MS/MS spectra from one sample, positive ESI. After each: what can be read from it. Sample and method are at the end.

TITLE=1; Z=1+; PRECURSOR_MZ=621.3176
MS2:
158.983 <0.02>; 215.081 <0.04>
241.169 <0.07>; 243.156 <0.02>
271.185 <0.13>; 279.088 <0.06>
335.137 <0.21>; 427.045 <0.06>
433.163 <0.11>; 453.085 <0.05>
509.202 <0.50>; 564.277 <0.02>
565.254 <1.00> "C29H43O7P2+"; 565.910 <0.04>
//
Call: Likely formula C33H50O7P2 ([M+H]+, ion C33H51O7P2+). Likely class: Benzene and substituted derivatives. A better scan would help confirm this. Retention time: 5386 s.
Possible structures for C33H50O7P2 [M+H]+ (probability): CC(C)(C)c1ccc(OP2OCC3(CO2)COP(=O)(Oc2ccc(C(C)(C)C)cc2C(C)(C)C)OC3)c(C(C)(C)C)c1, p=0.29 | CC(C)(C)c1ccc(OP2(=O)OCC3(CO2)COP(=O)(c2ccc(C(C)(C)C)cc2C(C)(C)C)OC3)c(C(C)(C)C)c1 (in silico), p=0.03 | none of these, p=0.68

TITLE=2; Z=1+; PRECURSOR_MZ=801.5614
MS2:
203.178 <0.09> "C10H23N2O2+"; 219.141 <1.00> "C14H19O2+"
219.783 <0.09>; 560.483 <0.07> "C34H62N3O3+"
616.346 <0.05> "C36H46N3O6+"; 727.566 <0.04>
728.501 <0.06> "C46H66NO6+"; 741.727 <0.06>
782.951 <0.07>; 783.947 <0.16>
784.593 <0.24>
//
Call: Tentatively Irganox 3114, CC(C)(C)c1cc(Cn2c(=O)n(Cc3cc(C(C)(C)C)c(O)c(C(C)(C)C)c3)c(=O)n(Cc3cc(C(C)(C)C)c(O)c(C(C)(C)C)c3)c2=O)cc(C(C)(C)C)c1O (C48H69N3O6, [M+NH4]+). A better scan would help confirm this. Retention time: 5388 s.
Possible structures for C48H69N3O6 [M+NH4]+ (probability): Irganox 3114, CC(C)(C)c1cc(Cn2c(=O)n(Cc3cc(C(C)(C)C)c(O)c(C(C)(C)C)c3)c(=O)n(Cc3cc(C(C)(C)C)c(O)c(C(C)(C)C)c3)c2=O)cc(C(C)(C)C)c1O, p=0.68 | none of these, p=0.32

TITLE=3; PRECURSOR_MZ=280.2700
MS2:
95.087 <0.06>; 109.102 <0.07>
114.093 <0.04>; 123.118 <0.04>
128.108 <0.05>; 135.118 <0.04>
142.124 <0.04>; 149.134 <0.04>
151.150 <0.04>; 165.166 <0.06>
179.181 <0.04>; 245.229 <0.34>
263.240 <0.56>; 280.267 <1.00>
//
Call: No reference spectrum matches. No formula scored well. Retention time: 5377 s.

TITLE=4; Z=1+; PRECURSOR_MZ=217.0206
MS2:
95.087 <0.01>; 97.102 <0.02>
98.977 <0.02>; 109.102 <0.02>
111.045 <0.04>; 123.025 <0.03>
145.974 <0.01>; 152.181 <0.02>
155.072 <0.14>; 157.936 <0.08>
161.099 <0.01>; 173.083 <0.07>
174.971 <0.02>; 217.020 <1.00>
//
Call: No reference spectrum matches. No formula scored well. Retention time: 5398 s.

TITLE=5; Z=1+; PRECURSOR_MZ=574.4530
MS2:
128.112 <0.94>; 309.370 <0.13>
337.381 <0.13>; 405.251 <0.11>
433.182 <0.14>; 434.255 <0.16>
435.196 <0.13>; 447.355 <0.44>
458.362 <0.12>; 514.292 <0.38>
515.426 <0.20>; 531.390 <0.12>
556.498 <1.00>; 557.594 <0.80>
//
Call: Ion formula probably C35H60NO5+. A better scan would help confirm this. Some main peaks are unassigned, so the spectrum may be mixed. Retention time: 5375 s.

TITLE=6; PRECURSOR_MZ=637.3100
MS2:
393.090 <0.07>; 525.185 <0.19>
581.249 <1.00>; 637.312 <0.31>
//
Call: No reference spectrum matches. Formula candidates: C33H49O10S+ (100% of fragment height). Top candidate: [M+H]+ of C33H48O10S. Under C33H49O10S+: main product ions: 581.249 C29H41O10S+, 525.185 C25H33O10S+, 393.090 C15H21O10S+. Losses from the precursor: C4H8 to 581.249. Retention time: 5362 s.

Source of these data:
Species: Mus musculus
MS platform: LTQ Orbitrap Velos
Study design: Lipidomics of mouse dendritic cells infected with wild-type West Nile virus (NY strain), compared with mock-inoculated and untreated cells. Cells were sampled over a time course from 0 to 24 hours with two biological replicates per condition.
Preparation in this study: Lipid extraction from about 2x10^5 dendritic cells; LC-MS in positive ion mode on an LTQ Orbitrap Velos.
Sample: material: dendritic cells; time: 24 h; treatment: mock inoculum; method: lipidomics, positive mode, LTQ Orbitrap Velos
Dataset: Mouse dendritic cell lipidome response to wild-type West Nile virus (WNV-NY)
